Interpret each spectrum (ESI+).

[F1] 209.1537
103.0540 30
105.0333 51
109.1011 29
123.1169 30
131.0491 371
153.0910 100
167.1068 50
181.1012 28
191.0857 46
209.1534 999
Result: Ion C13H21O2+, likely [M+H]+ of C13H20O2; structure open. tR 522 s.

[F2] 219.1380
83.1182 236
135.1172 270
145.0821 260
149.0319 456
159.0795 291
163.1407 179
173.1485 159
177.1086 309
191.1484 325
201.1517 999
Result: Composition C14H19O2+; not identified further. A better scan would help confirm this. Some main peaks are unassigned, so the spectrum may be mixed. tR 525 s.

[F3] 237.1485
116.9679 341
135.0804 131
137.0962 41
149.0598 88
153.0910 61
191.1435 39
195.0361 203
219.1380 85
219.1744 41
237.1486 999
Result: Ion C14H21O3+, likely [M+H]+ of C14H20O3; structure open. tR 528 s.

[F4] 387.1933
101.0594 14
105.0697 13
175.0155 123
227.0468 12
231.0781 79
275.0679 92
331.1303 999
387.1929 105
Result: Losses from the precursor: C4H8 to 331.1303. Candidate ion formulas, none certain: C19H32O6P+, score 0.38. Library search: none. tR 534 s.

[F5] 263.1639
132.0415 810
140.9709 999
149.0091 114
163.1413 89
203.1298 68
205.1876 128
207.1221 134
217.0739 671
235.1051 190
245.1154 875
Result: Composition C16H23O3+; not identified further. A better scan would help confirm this. Some main peaks are unassigned, so the spectrum may be mixed. tR 537 s.

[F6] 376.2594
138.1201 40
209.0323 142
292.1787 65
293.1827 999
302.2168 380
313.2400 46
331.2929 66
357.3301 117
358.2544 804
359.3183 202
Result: Best ion formula, uncertain: C21H34N3O3+. This ion alone may not settle the call. tR 542 s.

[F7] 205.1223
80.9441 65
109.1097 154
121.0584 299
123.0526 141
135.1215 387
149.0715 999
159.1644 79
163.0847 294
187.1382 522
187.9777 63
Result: Composition C13H17O2+; not identified further. A better scan would help confirm this. Some main peaks are unassigned, so the spectrum may be mixed. tR 557 s.

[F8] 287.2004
149.0596 58 C9H9O2+ (C10H18 lost)
165.0544 47
177.0676 55
191.1429 40 C13H19O+ (C6H8O lost)
213.1272 35 C15H17O+ (C4H10O lost)
227.1798 25 C17H23+ (C2H4O2 lost)
231.1376 27 C15H19O2+ (C4H8 lost)
245.1899 33 C17H25O+ (C2H2O lost)
269.1898 179 C19H25O+ (H2O lost)
287.2001 999 C19H27O2+ precursor
Result: Ion C19H27O2+, likely [M+H]+ of C19H26O2; structure open. tR 561 s.

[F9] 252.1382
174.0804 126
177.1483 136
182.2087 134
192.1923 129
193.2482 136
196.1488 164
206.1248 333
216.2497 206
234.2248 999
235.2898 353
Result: Composition C17H18NO+; not identified further. A better scan would help confirm this. Some main peaks are unassigned, so the spectrum may be mixed. tR 573 s.

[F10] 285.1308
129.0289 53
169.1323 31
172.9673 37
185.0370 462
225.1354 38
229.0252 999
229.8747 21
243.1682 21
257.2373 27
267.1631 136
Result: Composition C12H22NaO6+; not identified further. A better scan would help confirm this. Some main peaks are unassigned, so the spectrum may be mixed. tR 577 s.

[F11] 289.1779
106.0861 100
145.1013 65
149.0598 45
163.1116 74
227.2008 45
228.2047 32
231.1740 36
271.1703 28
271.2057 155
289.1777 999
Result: Fragments with one fitting formula: 163.1116 C11H15O+. No formula scored well. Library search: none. tR 579 s.

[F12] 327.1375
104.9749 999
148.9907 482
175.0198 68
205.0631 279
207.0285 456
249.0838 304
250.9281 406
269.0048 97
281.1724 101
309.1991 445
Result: Best ion formula, uncertain: C23H19O2+. A better scan would help confirm this. Some main peaks are unassigned, so the spectrum may be mixed. tR 584 s.

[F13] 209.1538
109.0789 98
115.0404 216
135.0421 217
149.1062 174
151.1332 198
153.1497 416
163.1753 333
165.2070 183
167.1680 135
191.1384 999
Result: Composition C13H21O2+; not identified further. A better scan would help confirm this. Some main peaks are unassigned, so the spectrum may be mixed. tR 588 s.

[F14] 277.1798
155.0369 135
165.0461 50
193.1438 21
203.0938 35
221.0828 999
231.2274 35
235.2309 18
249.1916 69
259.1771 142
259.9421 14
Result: Best ion formula, uncertain: C17H25O3+. This ion alone may not settle the call. Some main peaks are unassigned, so the spectrum may be mixed. tR 593 s.

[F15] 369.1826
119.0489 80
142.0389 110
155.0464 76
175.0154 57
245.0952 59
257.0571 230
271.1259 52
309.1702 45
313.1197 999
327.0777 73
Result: Best ion formula, uncertain: C21H25N2O4+. tR 616 s.

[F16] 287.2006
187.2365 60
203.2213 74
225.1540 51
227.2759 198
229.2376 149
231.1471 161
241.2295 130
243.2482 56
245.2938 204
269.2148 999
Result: Composition C19H27O2+; not identified further. A better scan would help confirm this. Some main peaks are unassigned, so the spectrum may be mixed. tR 628 s.

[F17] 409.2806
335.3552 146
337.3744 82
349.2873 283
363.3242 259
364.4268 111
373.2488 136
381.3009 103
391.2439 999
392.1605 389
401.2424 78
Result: Best ion formula, uncertain: C21H37N4O4+. This ion alone may not settle the call. tR 629 s.

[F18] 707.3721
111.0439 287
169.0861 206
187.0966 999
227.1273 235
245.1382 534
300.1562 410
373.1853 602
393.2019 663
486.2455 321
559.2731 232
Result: Fragments with one fitting formula: 111.0439 C6H7O2+. No formula scored well. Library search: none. tR 630 s.

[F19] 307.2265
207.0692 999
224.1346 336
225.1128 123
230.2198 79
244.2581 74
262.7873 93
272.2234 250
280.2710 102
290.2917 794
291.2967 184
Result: Composition C19H31O3+; not identified further. A better scan would help confirm this. Some main peaks are unassigned, so the spectrum may be mixed. tR 634 s.

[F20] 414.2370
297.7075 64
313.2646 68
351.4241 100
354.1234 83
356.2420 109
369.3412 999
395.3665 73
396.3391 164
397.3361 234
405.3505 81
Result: Best ion formula, uncertain: C21H33N3NaO4+. This ion alone may not settle the call. Some main peaks are unassigned, so the spectrum may be mixed. tR 637 s.

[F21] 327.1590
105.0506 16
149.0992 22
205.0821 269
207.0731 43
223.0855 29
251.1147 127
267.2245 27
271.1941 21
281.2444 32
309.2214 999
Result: Composition C20H23O4+; not identified further. A better scan would help confirm this. Some main peaks are unassigned, so the spectrum may be mixed. tR 642 s.

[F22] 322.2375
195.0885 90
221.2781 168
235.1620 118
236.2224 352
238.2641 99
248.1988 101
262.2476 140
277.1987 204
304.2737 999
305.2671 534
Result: Best ion formula, uncertain: C19H32NO3+. Some main peaks are unassigned, so the spectrum may be mixed. tR 643 s.

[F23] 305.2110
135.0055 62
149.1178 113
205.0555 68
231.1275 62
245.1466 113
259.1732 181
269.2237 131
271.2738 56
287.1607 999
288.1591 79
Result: Best ion formula, uncertain: C19H29O3+. Some main peaks are unassigned, so the spectrum may be mixed. tR 647 s.

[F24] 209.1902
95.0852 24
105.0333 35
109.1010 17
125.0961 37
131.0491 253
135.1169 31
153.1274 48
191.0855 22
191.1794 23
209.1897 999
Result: Ion C14H25O+, likely [M+H]+ of C14H24O; structure open. tR 650 s.

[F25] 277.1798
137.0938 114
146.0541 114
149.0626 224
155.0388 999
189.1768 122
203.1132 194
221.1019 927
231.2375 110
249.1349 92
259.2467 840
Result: Composition C17H25O3+; not identified further. A better scan would help confirm this. Some main peaks are unassigned, so the spectrum may be mixed. tR 652 s.

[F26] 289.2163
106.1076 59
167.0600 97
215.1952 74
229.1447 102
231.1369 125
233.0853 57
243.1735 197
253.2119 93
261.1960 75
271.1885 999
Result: Best ion formula, uncertain: C19H29O2+. Some main peaks are unassigned, so the spectrum may be mixed. tR 655 s.

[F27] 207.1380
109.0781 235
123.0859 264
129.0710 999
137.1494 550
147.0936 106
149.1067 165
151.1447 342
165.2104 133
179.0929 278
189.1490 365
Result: Composition C13H19O2+; not identified further. A better scan would help confirm this. Some main peaks are unassigned, so the spectrum may be mixed. tR 659 s.

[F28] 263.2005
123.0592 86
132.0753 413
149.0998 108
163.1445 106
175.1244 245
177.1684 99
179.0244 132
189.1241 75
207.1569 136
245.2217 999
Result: Best ion formula, uncertain: C17H27O2+. A better scan would help confirm this. Some main peaks are unassigned, so the spectrum may be mixed. tR 664 s.

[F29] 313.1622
113.0571 701 C4H10NaO2+
149.0598 40
157.0469 28
201.0368 999 C6H10NaO6+ (C8H16 lost)
213.1096 527 C9H18NaO4+ (C5H8O2 lost)
229.1585 19
257.0995 776 C10H18NaO6+ (C4H8 lost)
257.1872 30
271.1657 20
313.1581 185
Result: Ion C14H26NaO6+, likely [M+Na]+ of C14H26O6; structure open. tR 673 s.
Chance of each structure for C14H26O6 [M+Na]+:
CC(C)(C)OC(=O)OCCCCOC(=O)OC(C)(C)C (in silico): 14%
other: 86%

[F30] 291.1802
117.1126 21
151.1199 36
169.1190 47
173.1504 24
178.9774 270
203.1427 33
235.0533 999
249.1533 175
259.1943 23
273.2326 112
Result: Best ion formula, uncertain: C14H27O6+. This ion alone may not settle the call. Some main peaks are unassigned, so the spectrum may be mixed. tR 676 s.

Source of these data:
Organism: Homo sapiens
MS platform: LTQ Orbitrap Velos
Study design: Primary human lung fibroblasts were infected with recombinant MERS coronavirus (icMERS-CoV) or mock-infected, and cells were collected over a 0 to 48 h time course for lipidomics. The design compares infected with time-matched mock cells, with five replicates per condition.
This injection: treatment: mock infection (no virus); method: lipidomics LC-MS/MS, positive mode, HSS T3, LTQ Orbitrap Velos; time: 36 h; material: primary lung fibroblasts
Study: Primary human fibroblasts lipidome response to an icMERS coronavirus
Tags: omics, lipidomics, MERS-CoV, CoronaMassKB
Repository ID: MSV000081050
